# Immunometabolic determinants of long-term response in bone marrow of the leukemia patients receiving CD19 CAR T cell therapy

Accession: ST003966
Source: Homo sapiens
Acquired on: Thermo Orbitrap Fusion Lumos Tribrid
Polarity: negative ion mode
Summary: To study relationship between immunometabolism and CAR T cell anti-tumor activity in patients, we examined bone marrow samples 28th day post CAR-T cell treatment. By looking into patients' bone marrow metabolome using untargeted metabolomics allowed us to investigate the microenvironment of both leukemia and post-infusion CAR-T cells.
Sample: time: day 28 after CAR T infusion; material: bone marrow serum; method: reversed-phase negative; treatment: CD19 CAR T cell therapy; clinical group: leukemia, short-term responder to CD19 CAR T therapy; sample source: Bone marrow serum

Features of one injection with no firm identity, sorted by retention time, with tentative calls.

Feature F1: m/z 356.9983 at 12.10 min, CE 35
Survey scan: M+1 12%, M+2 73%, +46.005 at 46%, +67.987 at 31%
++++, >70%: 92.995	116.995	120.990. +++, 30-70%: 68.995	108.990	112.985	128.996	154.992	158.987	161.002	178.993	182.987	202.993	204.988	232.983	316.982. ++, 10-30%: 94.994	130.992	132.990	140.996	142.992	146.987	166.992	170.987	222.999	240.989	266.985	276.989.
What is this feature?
Unknown.

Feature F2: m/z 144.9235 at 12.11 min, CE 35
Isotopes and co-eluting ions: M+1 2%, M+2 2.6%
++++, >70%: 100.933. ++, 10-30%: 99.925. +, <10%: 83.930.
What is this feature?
Reads as inorganic or metal-containing ion. Confidence 0.80.

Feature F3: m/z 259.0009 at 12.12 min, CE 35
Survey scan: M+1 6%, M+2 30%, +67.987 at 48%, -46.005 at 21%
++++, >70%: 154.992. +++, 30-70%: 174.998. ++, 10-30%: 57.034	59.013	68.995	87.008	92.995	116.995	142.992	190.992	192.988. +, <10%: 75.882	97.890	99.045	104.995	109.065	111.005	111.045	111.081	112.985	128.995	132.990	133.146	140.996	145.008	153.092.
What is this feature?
Unassigned.

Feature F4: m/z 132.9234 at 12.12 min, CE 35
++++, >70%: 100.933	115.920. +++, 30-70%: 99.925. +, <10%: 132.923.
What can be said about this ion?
Reads as inorganic or metal-containing ion. Confidence 0.80.

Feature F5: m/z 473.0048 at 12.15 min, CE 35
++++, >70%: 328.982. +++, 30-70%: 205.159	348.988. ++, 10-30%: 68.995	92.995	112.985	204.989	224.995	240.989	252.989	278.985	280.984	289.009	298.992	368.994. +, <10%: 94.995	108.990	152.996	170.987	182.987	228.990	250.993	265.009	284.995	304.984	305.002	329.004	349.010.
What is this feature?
Not annotated. The spectrum may be mixed.

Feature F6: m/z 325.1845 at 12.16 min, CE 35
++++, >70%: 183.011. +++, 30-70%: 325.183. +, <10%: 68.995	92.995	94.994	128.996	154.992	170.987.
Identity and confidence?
Likely formula C18H30O3S ([M-H]-, ion C18H29O3S-). Class: Benzene and substituted derivatives. A better scan would help confirm this. Confidence 0.90. The spectrum may be mixed.
Ranked candidates for C18H30O3S [M-H]-: Dodecylbenzenesulfonic acid, CCCCCCCCCCCCc1ccc(S(=O)(=O)O)cc1: 9%; 4-dodecan-3-ylbenzenesulfonic acid, CCCCCCCCCC(CC)c1ccc(S(=O)(=O)O)cc1: 7%; something else: 84%
Fragment ions: 183.011 = C8H7O3S- (C10H22 lost); 325.183 = precursor

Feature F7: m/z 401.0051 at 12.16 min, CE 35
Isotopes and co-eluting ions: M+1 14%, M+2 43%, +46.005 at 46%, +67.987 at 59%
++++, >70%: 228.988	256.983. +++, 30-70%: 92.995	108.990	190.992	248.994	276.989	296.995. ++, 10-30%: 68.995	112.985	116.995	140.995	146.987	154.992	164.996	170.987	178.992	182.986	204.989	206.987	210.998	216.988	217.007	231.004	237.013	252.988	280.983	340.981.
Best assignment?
Losses from the precursor: C2H4O2 to 340.981.

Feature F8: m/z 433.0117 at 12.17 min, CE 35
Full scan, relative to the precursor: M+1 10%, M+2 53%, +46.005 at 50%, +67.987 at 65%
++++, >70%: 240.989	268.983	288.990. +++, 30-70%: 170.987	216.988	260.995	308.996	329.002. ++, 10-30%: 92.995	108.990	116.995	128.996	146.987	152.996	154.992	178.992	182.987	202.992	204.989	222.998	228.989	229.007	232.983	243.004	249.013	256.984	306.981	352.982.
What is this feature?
Reads as metal adduct ion. Confidence 0.56.
